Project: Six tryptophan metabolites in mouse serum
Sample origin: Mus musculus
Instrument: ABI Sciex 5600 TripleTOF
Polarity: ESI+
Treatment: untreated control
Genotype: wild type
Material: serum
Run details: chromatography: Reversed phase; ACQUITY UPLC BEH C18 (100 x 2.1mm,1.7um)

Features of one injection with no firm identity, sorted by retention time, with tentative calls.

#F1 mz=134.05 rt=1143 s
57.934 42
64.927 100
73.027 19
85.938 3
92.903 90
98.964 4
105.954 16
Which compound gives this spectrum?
Likely inorganic or metal-containing ion. (p = 0.80)

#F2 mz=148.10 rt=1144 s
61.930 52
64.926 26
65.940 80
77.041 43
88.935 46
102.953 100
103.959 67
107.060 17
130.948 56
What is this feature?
Likely inorganic or metal-containing ion. (p = 0.80)

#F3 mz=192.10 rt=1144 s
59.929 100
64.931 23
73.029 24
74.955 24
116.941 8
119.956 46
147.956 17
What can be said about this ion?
Likely inorganic or metal-containing ion. This scan alone may not settle the call. (p = 0.78)

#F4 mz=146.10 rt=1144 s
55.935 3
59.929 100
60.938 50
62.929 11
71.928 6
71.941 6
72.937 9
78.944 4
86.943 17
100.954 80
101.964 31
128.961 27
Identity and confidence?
Likely inorganic or metal-containing ion. (p = 0.80)

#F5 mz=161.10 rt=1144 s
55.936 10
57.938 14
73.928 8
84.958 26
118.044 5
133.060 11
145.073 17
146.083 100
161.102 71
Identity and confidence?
Likely inorganic or metal-containing ion. This scan alone may not settle the call. (p = 0.78)

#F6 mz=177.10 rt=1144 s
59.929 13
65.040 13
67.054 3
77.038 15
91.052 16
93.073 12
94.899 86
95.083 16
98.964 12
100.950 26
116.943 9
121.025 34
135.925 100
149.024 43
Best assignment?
Likely inorganic or metal-containing ion. This scan alone may not settle the call. (p = 0.78)

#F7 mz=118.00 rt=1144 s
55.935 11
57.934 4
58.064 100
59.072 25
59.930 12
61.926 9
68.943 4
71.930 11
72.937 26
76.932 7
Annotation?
Likely inorganic or metal-containing ion. This scan alone may not settle the call. (p = 0.78)

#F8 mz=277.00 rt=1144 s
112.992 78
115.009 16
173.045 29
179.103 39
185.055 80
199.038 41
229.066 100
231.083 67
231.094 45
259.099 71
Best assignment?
Likely inorganic or metal-containing ion. This scan alone may not settle the call. (p = 0.78)
